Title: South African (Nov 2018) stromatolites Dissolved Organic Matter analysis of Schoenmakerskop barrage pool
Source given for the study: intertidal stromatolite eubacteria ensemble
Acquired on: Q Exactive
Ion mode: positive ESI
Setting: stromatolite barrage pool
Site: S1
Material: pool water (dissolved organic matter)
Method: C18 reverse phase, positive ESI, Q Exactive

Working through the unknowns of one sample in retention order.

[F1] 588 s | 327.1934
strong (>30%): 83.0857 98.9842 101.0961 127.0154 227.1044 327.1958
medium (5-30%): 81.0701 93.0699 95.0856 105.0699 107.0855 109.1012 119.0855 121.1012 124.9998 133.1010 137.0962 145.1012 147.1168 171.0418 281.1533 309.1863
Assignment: Ranked ion formulas (unconfirmed): C14H32O6P+ (92% of fragment height); C19H28NaO3+ (92% of fragment height). Top candidate: [M+H]+ of C14H31O6P. If C14H32O6P+: fragments: 227.1044 C8H20O5P+, 171.0418 C4H12O5P+, 147.1168 C11H15+, 145.1012 C11H13+, 137.0962 C9H13O+, 133.1010 C10H13+, 127.0154 C2H8O4P+, 124.9998 C2H6O4P+, 121.1012 C9H13+, 119.0855 C9H11+, 109.1012 C8H13+, 107.0855 C8H11+, 105.0699 C8H9+, 101.0961 C6H13O+, 98.9842 H4O4P+, 95.0856 C7H11+, 93.0699 C7H9+, 83.0857 C6H11+, 81.0701 C6H9+.

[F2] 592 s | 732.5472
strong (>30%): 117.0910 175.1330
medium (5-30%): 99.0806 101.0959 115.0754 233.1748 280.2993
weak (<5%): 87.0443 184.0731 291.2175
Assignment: [M+NH4]+ of C36H74O13; best candidate, uncertain: PPG (12), CC(O)COC(C)COC(C)COC(C)COC(C)COC(C)COC(C)COC(C)COC(C)COC(C)COC(C)COC(C)CO. Class: Organooxygen compounds.
Peak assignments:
- 87.0443 C4H7O2+
- 99.0806 C6H11O+
- 101.0959 C6H13O+
- 115.0754 C6H11O2+
- 117.0910 C6H13O2+
- 175.1330 C9H19O3+
- 233.1748 C12H25O4+
- 280.2993 C19H38N+
Structure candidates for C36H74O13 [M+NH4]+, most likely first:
- PPG (12), CC(O)COC(C)COC(C)COC(C)COC(C)COC(C)COC(C)COC(C)COC(C)COC(C)COC(C)COC(C)CO: 0.67
- OCCCOCCCOCCCOCCCOCCCOCCCOCCCOCCCOCCCOCCCOCCCOCCCO: 0.05
- not listed: 0.28

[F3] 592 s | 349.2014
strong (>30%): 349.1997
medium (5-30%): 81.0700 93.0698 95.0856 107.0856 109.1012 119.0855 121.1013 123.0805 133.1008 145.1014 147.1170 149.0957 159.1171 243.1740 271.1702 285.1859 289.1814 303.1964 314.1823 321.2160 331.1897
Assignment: Ion C20H29O5+, likely [M+H]+ of C20H28O5; structure open.
Peak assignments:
- 81.0700 C6H9+
- 93.0698 C7H9+
- 95.0856 C7H11+
- 107.0856 C8H11+
- 109.1012 C8H13+
- 119.0855 C9H11+
- 121.1013 C9H13+
- 123.0805 C8H11O+
- 133.1008 C10H13+
- 145.1014 C11H13+
- 147.1170 C11H15+
- 149.0957 C10H13O+
- 159.1171 C12H15+
- 243.1740 C17H23O+
- 331.1897 C20H27O4+ (H2O lost)
- 349.1997 C20H29O5+ (precursor)

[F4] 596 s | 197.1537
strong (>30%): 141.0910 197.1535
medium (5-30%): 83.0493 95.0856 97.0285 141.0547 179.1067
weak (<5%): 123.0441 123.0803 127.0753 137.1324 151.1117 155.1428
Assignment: Ion C12H21O2+, likely [M+H]+ of C12H20O2; structure open.
Peak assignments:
- 83.0493 C5H7O+
- 95.0856 C7H11+
- 97.0285 C5H5O2+
- 141.0910 C8H13O2+ (C4H8 lost)
- 197.1535 C12H21O2+ (precursor)

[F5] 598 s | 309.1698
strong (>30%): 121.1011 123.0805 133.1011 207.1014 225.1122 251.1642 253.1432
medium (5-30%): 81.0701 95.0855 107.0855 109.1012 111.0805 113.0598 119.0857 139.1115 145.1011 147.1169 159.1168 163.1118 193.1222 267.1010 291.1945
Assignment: Best ion formula, uncertain: C17H25O5+.
Peak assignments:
- 81.0701 C6H9+
- 95.0855 C7H11+
- 107.0855 C8H11+
- 109.1012 C8H13+
- 111.0805 C7H11O+
- 113.0598 C6H9O2+
- 119.0857 C9H11+
- 121.1011 C9H13+
- 123.0805 C8H11O+
- 133.1011 C10H13+
- 139.1115 C9H15O+
- 145.1011 C11H13+
- 147.1169 C11H15+
- 159.1168 C12H15+
- 163.1118 C11H15O+
- 193.1222 C12H17O2+
- 207.1014 C12H15O3+
- 225.1122 C12H17O4+ (C5H8O lost)
- 251.1642 C15H23O3+ (C2H2O2 lost)
- 253.1432 C14H21O4+ (C3H4O lost)

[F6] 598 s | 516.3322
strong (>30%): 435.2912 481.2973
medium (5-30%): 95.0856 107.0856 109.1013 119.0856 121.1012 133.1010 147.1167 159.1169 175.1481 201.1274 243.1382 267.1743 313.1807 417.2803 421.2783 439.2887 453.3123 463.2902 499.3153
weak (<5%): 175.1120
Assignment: Ion C30H46NO6+, likely [M+NH4]+ of C30H42O6; structure open.

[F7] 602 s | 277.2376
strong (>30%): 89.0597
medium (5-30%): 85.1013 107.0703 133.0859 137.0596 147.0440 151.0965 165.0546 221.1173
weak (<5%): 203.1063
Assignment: [M+H]+ of C15H32O4; best candidate, uncertain: 2-[2-(2-nonoxyethoxy)ethoxy]ethanol, CCCCCCCCCOCCOCCOCCO. Class: Organooxygen compounds.
Peak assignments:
- 85.1013 C6H13+
- 107.0703 C4H11O3+
- 151.0965 C6H15O4+
Structure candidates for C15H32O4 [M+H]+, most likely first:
- 2-[2-(2-nonoxyethoxy)ethoxy]ethanol, CCCCCCCCCOCCOCCOCCO: 0.62
- not listed: 0.38

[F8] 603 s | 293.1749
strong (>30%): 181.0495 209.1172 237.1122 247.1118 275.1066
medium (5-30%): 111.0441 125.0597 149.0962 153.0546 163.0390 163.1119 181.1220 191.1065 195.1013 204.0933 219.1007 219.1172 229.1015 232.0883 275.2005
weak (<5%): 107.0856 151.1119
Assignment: Best ion formula, uncertain: C17H25O4+.
Peak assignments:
- 107.0856 C8H11+
- 111.0441 C6H7O2+
- 125.0597 C7H9O2+
- 149.0962 C10H13O+
- 151.1119 C10H15O+
- 153.0546 C8H9O3+
- 163.0390 C9H7O3+
- 163.1119 C11H15O+
- 181.0495 C9H9O4+
- 181.1220 C11H17O2+
- 191.1065 C12H15O2+
- 195.1013 C11H15O3+ (C6H10O lost)
- 209.1172 C12H17O3+ (C5H8O lost)
- 219.1007 C13H15O3+ (C4H10O lost)
- 237.1122 C13H17O4+ (C4H8 lost)
